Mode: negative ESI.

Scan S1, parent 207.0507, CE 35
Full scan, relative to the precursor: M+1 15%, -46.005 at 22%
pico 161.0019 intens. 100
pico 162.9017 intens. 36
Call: Composition C7H11O7-; not identified further. This scan alone may not settle the call. Some main peaks are unassigned, so the spectrum may be mixed. Retention 8.5 min.

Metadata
Listed for the study as a whole: Petroselinum crispum, blank sample
Acquired on: LTQ-FT (Thermo Fisher Scientific)
This injection: cultivar: Paramount; organism: Petroselinum crispum; tissue: shoot; treatment: cultivation shelf grown
Dataset: LC-MS analysis of parsley
Accession: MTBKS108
